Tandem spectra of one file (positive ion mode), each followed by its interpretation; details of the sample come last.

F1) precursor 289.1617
109.0283  5.4 C6H5O2+
109.0646  5.5
137.0595  80.0
138.0629  4.3
151.0724  17.6
155.0700  9.6
163.0387  62.5
163.0723  37.8
165.0544  100.0
165.0878  32.7
166.0578  5.8
170.0597  5.0
181.0829  5.7
189.0543  12.8
195.0986  49.8 C7H11N6O+ (loss of C3H10O3)
225.1091  13.7 C8H13N6O2+ (loss of C2H8O2)
227.1246  4.4 C8H15N6O2+ (loss of C2H6O2)
239.1246  6.3 C9H15N6O2+ (loss of CH6O2)
243.0173  13.3
243.0648  10.8
257.1353  4.9 C9H17N6O3+ (loss of CH4O)
271.0961  17.2
Likely formula C10H20N6O4 ([M+H]+, ion C10H21N6O4+). Confidence 0.70. It comes off at 2.9 min.
Possible structures for C10H20N6O4 [M+H]+ (probability): COCN(CO)c1nc(N)nc(N(COC)COC)n1: 0.26; none of these: 0.74

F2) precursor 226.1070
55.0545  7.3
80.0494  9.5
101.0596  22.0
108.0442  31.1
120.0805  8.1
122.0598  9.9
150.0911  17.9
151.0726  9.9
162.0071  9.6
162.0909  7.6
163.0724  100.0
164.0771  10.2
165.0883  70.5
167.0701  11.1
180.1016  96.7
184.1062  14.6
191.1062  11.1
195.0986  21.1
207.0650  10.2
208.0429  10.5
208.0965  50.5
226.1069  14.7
Likely formula C11H15NO4 ([M+H]+, ion C11H16NO4+). Much of the strong signal is not assigned to this ion. It comes off at 2.9 min.

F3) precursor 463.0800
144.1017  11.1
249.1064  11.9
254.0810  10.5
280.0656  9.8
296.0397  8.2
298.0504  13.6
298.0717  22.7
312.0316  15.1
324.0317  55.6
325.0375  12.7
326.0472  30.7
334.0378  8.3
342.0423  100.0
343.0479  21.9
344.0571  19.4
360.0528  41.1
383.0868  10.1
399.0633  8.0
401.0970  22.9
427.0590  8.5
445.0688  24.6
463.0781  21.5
Precursor loses H2O to 445.0688. Tentative formulas, best first: C20H19N2O9S+ (score 0.73, explains 96%). The first would be C20H18N2O9S as [M+H]+. Under C20H19N2O9S+: fragment formulas: 445.0688 C20H17N2O8S+, 427.0590 C20H15N2O7S+, 401.0970 C19H17N2O8+, 399.0633 C19H15N2O6S+, 383.0868 C19H15N2O7+, 360.0528 C17H14NO6S+, 344.0571 C17H14NO5S+, 342.0423 C17H12NO5S+, 334.0378 C15H12NO6S+, 326.0472 C17H12NO4S+, 324.0317 C17H10NO4S+, 312.0316 C16H10NO4S+, 298.0717 C16H12NO5+, 296.0397 C12H10NO8+, 254.0810 C15H12NO3+. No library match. It comes off at 2.9 min.

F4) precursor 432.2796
72.0807  8.6
87.0440  4.7 C4H7O2+
89.0596  100.0 C4H9O2+ (piece *CCOCCO)
90.0627  2.6
107.0701  2.5
114.0912  3.8
131.0705  2.1
133.0858  72.6 C6H13O3+ (piece *CCOCCOCCO)
134.0890  2.7
142.0864  2.0
177.1119  22.5 C8H17O4+ (piece *CCOCCOCCOCCO)
221.1381  4.3 C10H21O5+ (piece *CCOCCOCCOCCOCCO)
271.0963  3.8
283.1749  2.5
400.1389  3.1
415.2529  30.1 C18H39O10+ (loss of NH3)
416.2568  3.9
[M+NH4]+ of C18H38O10, probably Nonaethylene glycol, OCCOCCOCCOCCOCCOCCOCCOCCOCCO. Likely class: Organooxygen compounds. Confidence 0.87. It comes off at 2.9 min.
Possible structures for C18H38O10 [M+NH4]+ (probability): Nonaethylene glycol, OCCOCCOCCOCCOCCOCCOCCOCCOCCO: 0.87; none of these: 0.13

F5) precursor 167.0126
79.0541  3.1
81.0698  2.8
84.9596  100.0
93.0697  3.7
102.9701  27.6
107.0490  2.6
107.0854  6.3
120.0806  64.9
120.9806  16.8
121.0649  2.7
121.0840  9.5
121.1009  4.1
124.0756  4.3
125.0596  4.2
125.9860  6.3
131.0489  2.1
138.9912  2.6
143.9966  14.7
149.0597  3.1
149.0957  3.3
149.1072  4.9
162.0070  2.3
Probably not a sample metabolite as such: calcium adduct ion, CaC5H7N2O2+. This scan alone may not settle the call. Confidence 0.84. It comes off at 2.9 min.

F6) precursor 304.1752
69.0335  2.9
113.0596  100.0 C6H9O2+
114.0630  3.5
143.0941  2.1
151.0727  2.5
163.0724  13.9
181.0830  13.9
202.1072  2.5
213.9923  3.1
219.0648  5.1
221.0442  3.8
225.1091  9.1
232.0026  4.0
237.0084  3.3
240.9792  12.2
257.9807  2.8
258.9896  10.1
262.9867  5.8
263.0566  3.3
263.9950  9.7
280.9969  2.8
Tentatively C=C(C)C(=O)OCCOCCOCCOC(=O)C(=C)C (C14H22O6, [M+NH4]+). This scan alone may not settle the call. Confidence 0.59. It comes off at 2.9 min.
Possible structures for C14H22O6 [M+NH4]+ (probability): C=C(C)C(=O)OCCOCCOCCOC(=O)C(=C)C: 0.59; none of these: 0.41

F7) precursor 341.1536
116.0704  3.5
180.1016  3.8
187.0697  2.8
217.0805  64.4
218.0838  2.6
219.0649  3.2
249.1067  89.6 C8H14N6NaO2+ (loss of C3H8O3)
250.1095  5.2
263.0547  7.1
279.1171  100.0 C9H16N6NaO3+ (loss of C2H6O2)
280.1200  5.9
293.1329  2.9
305.0650  7.8
306.0686  2.5
323.0775  2.4
323.1595  5.3
341.1519  2.6 C11H22N6NaO5+ precursor
Likely formula C11H22N6O5 ([M+Na]+, ion C11H22N6NaO5+). Confidence 0.76. It comes off at 2.9 min.
Possible structures for C11H22N6O5 [M+Na]+ (probability): COCNc1nc(N(CO)COC)nc(N(CO)COC)n1: 0.20; COCN(CO)c1nc(NCO)nc(N(COC)COC)n1: 0.17; none of these: 0.63

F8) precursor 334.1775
80.0260  3.1
81.0698  4.1 C6H9+
115.0388  3.4
120.0573  100.0 C5H11ClN+
121.0607  2.9
123.1166  18.1 C9H15+
146.0728  3.1
334.1773  24.0 C16H29ClNO4+ precursor
Likely formula C16H28ClNO4 ([M+H]+, ion C16H29ClNO4+). Confidence 0.77. It comes off at 2.9 min.
Possible structures for C16H28ClNO4 [M+H]+ (probability): CC1(C)CC(OC(=O)CCCC(=O)O)CC(C)(C)N1CCCl (in silico): 0.14; none of these: 0.86

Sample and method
Source: Alternaria
Mass spectrometer: Q Exactive
Run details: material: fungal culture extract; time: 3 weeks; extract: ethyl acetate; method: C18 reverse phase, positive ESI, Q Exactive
Dataset: Chemical and Genetic Fungal Diversity
Keywords: LCMS, ALTERNARIA
